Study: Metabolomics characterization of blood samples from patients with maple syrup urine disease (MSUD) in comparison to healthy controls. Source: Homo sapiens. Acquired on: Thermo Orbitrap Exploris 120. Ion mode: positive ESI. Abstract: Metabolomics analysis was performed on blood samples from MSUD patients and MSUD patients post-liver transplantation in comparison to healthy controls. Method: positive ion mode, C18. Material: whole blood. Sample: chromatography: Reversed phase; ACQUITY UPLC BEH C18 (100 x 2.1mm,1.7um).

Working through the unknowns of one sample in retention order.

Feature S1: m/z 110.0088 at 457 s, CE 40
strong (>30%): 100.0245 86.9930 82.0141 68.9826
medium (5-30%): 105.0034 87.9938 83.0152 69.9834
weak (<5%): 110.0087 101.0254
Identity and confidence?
Likely magnesium adduct ion: MgC3H4NO2+. (p = 0.88)

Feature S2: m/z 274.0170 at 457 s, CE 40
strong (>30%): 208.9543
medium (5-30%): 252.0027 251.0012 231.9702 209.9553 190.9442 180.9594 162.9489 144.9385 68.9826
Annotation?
Reads as inorganic or metal-containing ion. (p = 0.80)

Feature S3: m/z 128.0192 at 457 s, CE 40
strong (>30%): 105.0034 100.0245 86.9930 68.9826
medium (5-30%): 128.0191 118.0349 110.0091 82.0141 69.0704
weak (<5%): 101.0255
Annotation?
Likely magnesium adduct ion: MgC3H6NO3+. (p = 0.82)

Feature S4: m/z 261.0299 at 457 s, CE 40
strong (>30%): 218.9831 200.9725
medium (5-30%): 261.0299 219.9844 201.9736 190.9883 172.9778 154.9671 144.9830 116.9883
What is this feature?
Reads as inorganic or metal-containing ion. (p = 0.80)

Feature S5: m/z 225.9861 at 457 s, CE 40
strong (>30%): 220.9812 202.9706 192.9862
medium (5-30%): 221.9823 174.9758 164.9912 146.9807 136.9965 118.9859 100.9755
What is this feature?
Reads as inorganic or metal-containing ion. (p = 0.80)

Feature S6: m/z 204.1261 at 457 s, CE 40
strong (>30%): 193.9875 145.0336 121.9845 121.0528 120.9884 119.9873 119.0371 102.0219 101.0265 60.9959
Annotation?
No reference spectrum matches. Formula: undetermined.

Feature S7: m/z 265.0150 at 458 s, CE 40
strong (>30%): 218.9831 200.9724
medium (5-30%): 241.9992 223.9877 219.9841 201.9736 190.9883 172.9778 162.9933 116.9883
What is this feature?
Reads as inorganic or metal-containing ion. (p = 0.80)

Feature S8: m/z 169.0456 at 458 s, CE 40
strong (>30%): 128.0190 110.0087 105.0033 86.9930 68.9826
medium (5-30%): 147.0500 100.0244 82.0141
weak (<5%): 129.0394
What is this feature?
Likely magnesium adduct ion: MgC5H9N2O3+. (p = 0.87)

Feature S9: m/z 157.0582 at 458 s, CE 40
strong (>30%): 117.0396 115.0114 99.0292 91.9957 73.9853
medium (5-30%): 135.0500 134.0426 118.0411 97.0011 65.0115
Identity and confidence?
Likely magnesium adduct ion: MgC5H11NO3+. (p = 0.92)

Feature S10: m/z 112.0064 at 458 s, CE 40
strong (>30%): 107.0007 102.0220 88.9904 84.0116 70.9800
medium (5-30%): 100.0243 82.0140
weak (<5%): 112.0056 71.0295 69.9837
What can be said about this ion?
Likely calcium adduct ion: CaC3H6NO+. (p = 0.65)

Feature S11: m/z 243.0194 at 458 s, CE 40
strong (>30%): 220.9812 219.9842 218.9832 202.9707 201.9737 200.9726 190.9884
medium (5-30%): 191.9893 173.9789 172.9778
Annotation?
Reads as inorganic or metal-containing ion. (p = 0.80)

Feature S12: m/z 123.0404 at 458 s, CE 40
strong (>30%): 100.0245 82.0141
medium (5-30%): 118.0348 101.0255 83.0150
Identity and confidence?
Likely magnesium adduct ion: MgC4H7N2O+. (p = 0.75)

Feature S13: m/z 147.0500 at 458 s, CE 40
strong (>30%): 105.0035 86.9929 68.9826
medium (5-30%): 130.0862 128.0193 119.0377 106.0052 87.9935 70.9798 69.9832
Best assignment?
Likely magnesium adduct ion: MgC4H11O4+. (p = 0.54)

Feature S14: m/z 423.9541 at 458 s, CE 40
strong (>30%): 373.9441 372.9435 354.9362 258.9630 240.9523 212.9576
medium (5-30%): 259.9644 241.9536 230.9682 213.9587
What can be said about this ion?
Reads as inorganic or metal-containing ion. (p = 0.80)

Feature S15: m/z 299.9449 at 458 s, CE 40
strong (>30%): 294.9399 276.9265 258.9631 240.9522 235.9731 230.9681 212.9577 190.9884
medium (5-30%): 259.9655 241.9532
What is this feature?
Reads as inorganic or metal-containing ion. (p = 0.80)

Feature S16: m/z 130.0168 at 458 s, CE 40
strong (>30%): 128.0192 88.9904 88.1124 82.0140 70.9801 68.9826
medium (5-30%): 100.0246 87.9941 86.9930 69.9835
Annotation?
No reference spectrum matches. Formula: undetermined. Mass differences fit CH4S to 82.0140. The spectrum may be mixed.

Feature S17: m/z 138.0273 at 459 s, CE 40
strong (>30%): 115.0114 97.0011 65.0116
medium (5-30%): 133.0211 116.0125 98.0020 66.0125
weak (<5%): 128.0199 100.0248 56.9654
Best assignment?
Likely magnesium adduct ion: MgC4H6N2O2+. (p = 0.81)

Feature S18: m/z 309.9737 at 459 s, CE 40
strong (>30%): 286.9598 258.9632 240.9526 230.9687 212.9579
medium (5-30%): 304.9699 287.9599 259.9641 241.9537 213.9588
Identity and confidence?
Reads as inorganic or metal-containing ion. (p = 0.80)

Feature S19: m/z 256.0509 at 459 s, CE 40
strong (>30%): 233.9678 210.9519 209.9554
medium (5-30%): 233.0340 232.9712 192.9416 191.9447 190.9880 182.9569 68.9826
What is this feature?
Reads as inorganic or metal-containing ion. (p = 0.80) The spectrum may be mixed.

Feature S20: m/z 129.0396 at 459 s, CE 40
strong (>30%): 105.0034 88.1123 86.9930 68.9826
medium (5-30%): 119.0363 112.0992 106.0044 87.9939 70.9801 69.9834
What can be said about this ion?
Likely magnesium adduct ion: MgC4H9O3+. (p = 0.91)

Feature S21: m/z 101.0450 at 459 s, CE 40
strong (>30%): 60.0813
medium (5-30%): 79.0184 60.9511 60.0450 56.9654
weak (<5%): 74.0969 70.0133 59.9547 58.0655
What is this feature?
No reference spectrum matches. Formula: undetermined.

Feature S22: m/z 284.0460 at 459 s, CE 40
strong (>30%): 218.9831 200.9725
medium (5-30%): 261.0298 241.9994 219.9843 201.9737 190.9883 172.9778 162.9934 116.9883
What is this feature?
Reads as inorganic or metal-containing ion. (p = 0.80)

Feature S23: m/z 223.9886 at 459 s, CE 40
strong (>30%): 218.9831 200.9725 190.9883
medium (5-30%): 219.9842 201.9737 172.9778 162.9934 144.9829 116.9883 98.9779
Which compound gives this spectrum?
Reads as metal adduct ion. (p = 0.58)

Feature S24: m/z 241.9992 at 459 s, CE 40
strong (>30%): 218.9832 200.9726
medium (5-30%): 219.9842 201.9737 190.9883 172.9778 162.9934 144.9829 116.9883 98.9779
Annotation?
Reads as inorganic or metal-containing ion. (p = 0.80)

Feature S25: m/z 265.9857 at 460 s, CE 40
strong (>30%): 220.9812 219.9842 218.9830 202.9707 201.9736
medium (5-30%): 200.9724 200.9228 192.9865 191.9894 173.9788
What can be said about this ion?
Reads as inorganic or metal-containing ion. (p = 0.80) The spectrum may be mixed.

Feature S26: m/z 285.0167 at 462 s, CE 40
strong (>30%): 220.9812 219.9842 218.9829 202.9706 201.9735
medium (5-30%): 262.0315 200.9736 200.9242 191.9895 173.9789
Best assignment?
Reads as inorganic or metal-containing ion. (p = 0.80) The spectrum may be mixed.

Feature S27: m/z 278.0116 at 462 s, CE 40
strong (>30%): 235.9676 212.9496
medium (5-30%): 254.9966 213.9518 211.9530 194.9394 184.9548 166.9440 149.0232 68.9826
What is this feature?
Reads as inorganic or metal-containing ion. (p = 0.80)

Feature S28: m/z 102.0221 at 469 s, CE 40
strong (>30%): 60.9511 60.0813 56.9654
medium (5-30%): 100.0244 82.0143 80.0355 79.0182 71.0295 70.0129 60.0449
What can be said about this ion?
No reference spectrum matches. Formula: undetermined. Mass differences fit C2H7N to 56.9654. The spectrum may be mixed.

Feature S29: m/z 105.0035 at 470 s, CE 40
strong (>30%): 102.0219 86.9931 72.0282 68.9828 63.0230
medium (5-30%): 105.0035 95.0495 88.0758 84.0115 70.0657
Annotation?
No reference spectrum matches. Formula: undetermined. Mass differences fit H2O to 86.9931, 2 H2O to 68.9828. The spectrum may be mixed.

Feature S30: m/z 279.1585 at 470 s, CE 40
strong (>30%): 149.0231 [C8H5O3+]
medium (5-30%): 263.2368 213.9521 212.9556 95.0858 [C7H11+] 84.9601 81.0703 [C6H9+] 69.0704 [C5H9+] 57.0703 [C4H9+]
weak (<5%): 260.9610
Which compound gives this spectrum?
Tentatively Dibutyl phthalate, CCCCOC(=O)c1ccccc1C(=O)OCCCC or a related isomer (C16H22O4, [M+H]+). (p = 0.64).
Structure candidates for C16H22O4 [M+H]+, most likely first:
  Dibutyl phthalate, CCCCOC(=O)c1ccccc1C(=O)OCCCC (0.64)
  Diisobutyl phthalate, CC(C)COC(=O)c1ccccc1C(=O)OCC(C)C (0.08)
  none of these (0.28)

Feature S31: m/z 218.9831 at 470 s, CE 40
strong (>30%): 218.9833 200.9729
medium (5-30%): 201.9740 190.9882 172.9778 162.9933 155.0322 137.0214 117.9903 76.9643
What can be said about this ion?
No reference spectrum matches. Formula: undetermined. Mass differences fit H2O to 200.9729, CO to 190.9882, CH2O2 to 172.9778.

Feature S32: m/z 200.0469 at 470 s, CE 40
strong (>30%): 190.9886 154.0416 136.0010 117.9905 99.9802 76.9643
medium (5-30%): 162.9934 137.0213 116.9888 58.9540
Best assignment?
Tentatively Fenclonine, NC(Cc1ccc(Cl)cc1)C(=O)O (C9H10ClNO2, [M+H]+). Much of the strong signal is not assigned to this ion.

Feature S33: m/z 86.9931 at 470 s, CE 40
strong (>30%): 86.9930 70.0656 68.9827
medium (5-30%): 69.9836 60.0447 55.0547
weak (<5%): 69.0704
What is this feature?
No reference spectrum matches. Formula: undetermined. Mass differences fit H2O to 68.9827.

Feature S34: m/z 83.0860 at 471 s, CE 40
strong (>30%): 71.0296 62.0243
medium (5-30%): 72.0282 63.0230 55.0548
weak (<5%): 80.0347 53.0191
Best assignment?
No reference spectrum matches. Formula: undetermined. Low-mass fragments fit 55.0548 C4H7+. The spectrum may be mixed.
